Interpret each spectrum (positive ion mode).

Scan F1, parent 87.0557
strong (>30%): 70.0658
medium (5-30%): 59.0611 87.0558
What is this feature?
By mass alone: 59.0611 C2H7N2+. RT = 16.0 min

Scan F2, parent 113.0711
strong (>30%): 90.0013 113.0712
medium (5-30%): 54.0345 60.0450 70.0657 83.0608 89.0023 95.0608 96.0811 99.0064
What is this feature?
Ion formula C5H9N2O+; adduct and structure open. This scan alone may not settle the call. RT = 16.1 min

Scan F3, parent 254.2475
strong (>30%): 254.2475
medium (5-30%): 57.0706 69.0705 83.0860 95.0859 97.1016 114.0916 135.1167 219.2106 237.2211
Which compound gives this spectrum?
Ion C16H32NO+, likely [M+H]+ of C16H31NO; structure open. Class: Fatty Acyls. RT = 16.1 min

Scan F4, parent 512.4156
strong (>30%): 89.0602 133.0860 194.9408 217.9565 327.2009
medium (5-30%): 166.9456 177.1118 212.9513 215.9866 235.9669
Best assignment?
Tentative composition C26H58NO8+. This spectrum alone may not be enough to confirm it. RT = 16.1 min.
Ranked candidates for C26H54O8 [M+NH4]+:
Dodecylheptaglycol, CCCCCCCCCCCCOCCOCCOCCOCCOCCOCCOCCO, p=33%
other, p=67%

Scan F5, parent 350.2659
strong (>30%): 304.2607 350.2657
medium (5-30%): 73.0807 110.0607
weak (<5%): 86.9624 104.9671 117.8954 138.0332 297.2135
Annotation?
Main product ions: 304.2607 C18H35NNaO+, 110.0607 C6H8NO+. Tentative composition C19H37NNaO3+. RT = 16.1 min.
Ranked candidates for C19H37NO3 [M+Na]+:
Ala-C16:0, CCCCCCCCCCCCCCCC(=O)NC(C)C(=O)O, p=12%
other, p=88%

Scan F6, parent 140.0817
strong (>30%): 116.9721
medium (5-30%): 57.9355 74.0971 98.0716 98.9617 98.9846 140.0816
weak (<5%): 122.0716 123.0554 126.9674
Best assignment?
Ion C6H10N3O+, likely [M+H]+ of C6H9N3O; structure open. Much of the strong signal is not assigned to this ion. RT = 16.1 min

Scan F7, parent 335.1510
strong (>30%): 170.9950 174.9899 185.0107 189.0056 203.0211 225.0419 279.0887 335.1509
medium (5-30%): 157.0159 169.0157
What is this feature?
Probably not a sample metabolite as such: nickel adduct ion, NiC16H27N3O+. RT = 16.1 min

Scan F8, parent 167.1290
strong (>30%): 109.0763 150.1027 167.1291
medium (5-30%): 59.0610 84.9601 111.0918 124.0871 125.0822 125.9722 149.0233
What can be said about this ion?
Ion C8H15N4+, likely [M+H]+ of C8H14N4; structure open. RT = 16.2 min

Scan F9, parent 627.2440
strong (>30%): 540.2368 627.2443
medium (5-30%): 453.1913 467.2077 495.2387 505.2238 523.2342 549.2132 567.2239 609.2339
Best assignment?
Fragments: 609.2339 C34H33N4O7+, 567.2239 C32H31N4O6+. Ion C34H35N4O8+, likely [M+H]+ of C34H34N4O8; structure open. Class: Tetrapyrroles and derivatives. RT = 16.2 min

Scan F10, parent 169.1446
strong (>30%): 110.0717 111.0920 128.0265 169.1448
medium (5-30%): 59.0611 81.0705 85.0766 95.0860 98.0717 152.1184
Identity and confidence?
Neutral losses: NH3 to 152.1184, C3H9N to 110.0717. By mass alone: 152.1184 C8H14N3+, 111.0920 C6H11N2+, 110.0717 C5H8N3+. RT = 16.2 min

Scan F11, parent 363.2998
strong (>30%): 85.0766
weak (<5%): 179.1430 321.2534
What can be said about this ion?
Tentative formulas, best first: C22H39N2O2+ 0.71. If right, neutral C22H38N2O2, [M+H]+. By mass alone: 85.0766 C4H9N2+. RT = 16.2 min

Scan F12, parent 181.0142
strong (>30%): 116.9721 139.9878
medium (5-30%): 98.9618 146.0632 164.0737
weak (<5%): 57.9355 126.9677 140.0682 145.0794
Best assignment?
Reads as inorganic or metal-containing ion. RT = 16.2 min

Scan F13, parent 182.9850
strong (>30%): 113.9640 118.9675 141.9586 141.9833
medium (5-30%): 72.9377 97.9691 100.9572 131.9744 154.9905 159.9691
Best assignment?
Probably not a sample metabolite as such: iron adduct ion, FeC5H7N2O2+. RT = 16.2 min

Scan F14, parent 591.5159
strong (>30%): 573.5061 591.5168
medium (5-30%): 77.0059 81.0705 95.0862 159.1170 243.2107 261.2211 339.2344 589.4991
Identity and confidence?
Tentative formulas, best first: C38H71O2S+ 0.79. Assuming C38H71O2S+: main product ions: 573.5061 C38H69OS+, 261.2211 C18H29O+, 243.2107 C18H27+, 159.1170 C12H15+, 95.0862 C7H11+, 81.0705 C6H9+. Neutral losses: H2O to 573.5061. RT = 16.2 min

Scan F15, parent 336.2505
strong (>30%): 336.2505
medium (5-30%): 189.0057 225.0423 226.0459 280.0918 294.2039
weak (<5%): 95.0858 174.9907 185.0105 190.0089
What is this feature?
Ion formula C18H35NNaO3+; adduct and structure open. Another ion of the same compound would help confirm this. RT = 16.2 min

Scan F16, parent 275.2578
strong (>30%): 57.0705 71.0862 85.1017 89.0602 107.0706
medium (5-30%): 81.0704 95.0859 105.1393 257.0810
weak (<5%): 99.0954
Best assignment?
[M+H]+ of C16H34O3; probably 2-(2-dodecoxyethoxy)ethanol, CCCCCCCCCCCCOCCOCCO or a near isomer. Class: Organooxygen compounds. RT = 16.2 min.
Ranked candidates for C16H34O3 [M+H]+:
2-(2-dodecoxyethoxy)ethanol, CCCCCCCCCCCCOCCOCCO, p=76%
other, p=24%

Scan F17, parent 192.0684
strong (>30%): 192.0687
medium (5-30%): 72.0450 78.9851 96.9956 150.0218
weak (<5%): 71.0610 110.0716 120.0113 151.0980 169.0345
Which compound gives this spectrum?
Tentative formulas, best first: C7H14NO3S+ 0.88. If right, neutral C7H13NO3S, [M+H]+. Assuming C7H14NO3S+: fragments: 96.9956 CH5O3S+, 72.0450 C3H6NO+. Neutral losses: C3H6 to 150.0218. RT = 16.2 min

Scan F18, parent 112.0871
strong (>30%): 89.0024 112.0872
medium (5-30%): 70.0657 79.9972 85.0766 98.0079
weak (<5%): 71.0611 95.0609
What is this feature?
Peaks explained: 95.0609 C5H7N2+, 85.0766 C4H9N2+, 70.0657 C4H8N+. Ion C5H10N3+, likely [M+H]+ of C5H9N3; structure open. RT = 16.2 min

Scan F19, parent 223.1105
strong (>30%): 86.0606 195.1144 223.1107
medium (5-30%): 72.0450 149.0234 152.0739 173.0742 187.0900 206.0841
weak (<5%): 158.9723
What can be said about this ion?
Neutral losses: NH3 to 206.0841. By mass alone: 86.0606 C4H8NO+, 72.0450 C3H6NO+. RT = 16.2 min

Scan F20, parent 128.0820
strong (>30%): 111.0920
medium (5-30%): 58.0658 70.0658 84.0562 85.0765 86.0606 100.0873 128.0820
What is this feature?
Main product ions: 86.0606 C4H8NO+, 70.0658 C4H8N+, 58.0658 C3H8N+. Tentative composition C5H10N3O+. Much of the strong signal is not assigned to this ion. RT = 16.2 min

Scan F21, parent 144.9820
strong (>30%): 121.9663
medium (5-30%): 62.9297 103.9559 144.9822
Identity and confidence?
Reads as inorganic or metal-containing ion. RT = 16.2 min

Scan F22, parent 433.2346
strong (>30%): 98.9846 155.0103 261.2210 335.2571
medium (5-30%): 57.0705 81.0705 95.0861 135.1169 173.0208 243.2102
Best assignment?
Fragment formulas: 155.0103 C3H8O5P+, 98.9846 H4O4P+. Ion formula C21H38O7P+; adduct and structure open. Class: Glycerophospholipids. RT = 16.2 min

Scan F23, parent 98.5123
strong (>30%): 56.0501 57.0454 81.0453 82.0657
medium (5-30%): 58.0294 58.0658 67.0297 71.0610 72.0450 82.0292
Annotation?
No confident match or formula. RT = 16.2 min

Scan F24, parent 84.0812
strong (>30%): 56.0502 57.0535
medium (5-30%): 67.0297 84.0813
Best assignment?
Ion C5H10N+, likely [M+H]+ of C5H9N; structure open. RT = 16.2 min

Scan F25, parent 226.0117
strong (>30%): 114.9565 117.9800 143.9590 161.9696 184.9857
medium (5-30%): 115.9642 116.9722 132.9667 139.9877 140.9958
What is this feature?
Reads as inorganic or metal-containing ion. RT = 16.3 min

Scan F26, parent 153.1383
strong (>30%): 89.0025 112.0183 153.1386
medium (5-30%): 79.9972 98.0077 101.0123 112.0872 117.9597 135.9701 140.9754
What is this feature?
Ion formula C9H17N2+; adduct and structure open. Another ion of the same compound would help confirm this. Much of the strong signal is not assigned to this ion. RT = 16.3 min

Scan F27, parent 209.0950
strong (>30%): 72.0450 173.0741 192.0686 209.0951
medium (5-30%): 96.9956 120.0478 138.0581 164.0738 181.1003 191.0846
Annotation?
Tentative composition C7H17N2O3S+. This spectrum alone may not be enough to confirm it. RT = 16.3 min

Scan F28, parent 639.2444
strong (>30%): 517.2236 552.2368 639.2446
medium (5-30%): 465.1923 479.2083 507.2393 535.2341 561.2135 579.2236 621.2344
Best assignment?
Fragments: 621.2344 C35H33N4O7+, 579.2236 C33H31N4O6+, 561.2135 C33H29N4O5+. Ion C35H35N4O8+, likely [M+H]+ of C35H34N4O8; structure open. Class: Tetrapyrroles and derivatives. RT = 16.3 min

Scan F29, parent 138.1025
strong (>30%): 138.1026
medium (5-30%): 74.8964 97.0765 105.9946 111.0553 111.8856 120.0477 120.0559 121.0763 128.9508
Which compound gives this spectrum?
Main product ions: 121.0763 C7H9N2+, 97.0765 C5H9N2+. Ion formula C7H12N3+; adduct and structure open. RT = 16.3 min

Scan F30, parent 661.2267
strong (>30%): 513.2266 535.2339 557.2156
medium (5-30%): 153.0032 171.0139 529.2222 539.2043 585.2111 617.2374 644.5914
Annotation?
Ion formula C35H34N4NaO8+; adduct and structure open. Another ion of the same compound would help confirm this. RT = 16.3 min

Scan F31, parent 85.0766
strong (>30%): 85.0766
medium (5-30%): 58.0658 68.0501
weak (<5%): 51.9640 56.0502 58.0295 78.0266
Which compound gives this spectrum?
Neutral losses: NH3 to 68.0501, HCN to 58.0658. By mass alone: 68.0501 C4H6N+, 58.0658 C3H8N+, 56.0502 C3H6N+. RT = 16.3 min

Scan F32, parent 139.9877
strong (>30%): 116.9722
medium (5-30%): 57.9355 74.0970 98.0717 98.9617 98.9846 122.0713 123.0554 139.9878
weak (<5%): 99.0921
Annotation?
Reads as inorganic or metal-containing ion. This scan alone may not settle the call. RT = 16.4 min

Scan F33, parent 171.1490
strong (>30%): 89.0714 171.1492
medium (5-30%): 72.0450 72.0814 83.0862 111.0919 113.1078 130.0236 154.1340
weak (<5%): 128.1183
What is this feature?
Main product ions: 113.1078 C6H13N2+, 89.0714 C3H9N2O+. Tentatively 3-Cyclohexyl-1,1-dimethylurea, CN(C)C(=O)NC1CCCCC1 (C9H18N2O, [M+H]+). RT = 16.4 min.
Ranked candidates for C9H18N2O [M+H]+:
3-Cyclohexyl-1,1-dimethylurea, CN(C)C(=O)NC1CCCCC1, p=66%
other, p=34%

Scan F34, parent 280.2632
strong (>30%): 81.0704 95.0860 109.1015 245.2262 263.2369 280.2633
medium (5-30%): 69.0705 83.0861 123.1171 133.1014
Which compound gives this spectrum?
Peaks explained: 263.2369 C18H31O+, 245.2262 C18H29+. Probably FA 18:2 amide, C18H33NO, as [M+H]+. RT = 16.4 min

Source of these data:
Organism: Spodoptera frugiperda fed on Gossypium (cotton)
MS platform: Q Exactive
Preparation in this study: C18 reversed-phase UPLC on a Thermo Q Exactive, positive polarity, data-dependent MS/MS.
Material: larval faeces
Method: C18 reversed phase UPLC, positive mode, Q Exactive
Study: Massive Cotton pos gutcontent faeces
MassIVE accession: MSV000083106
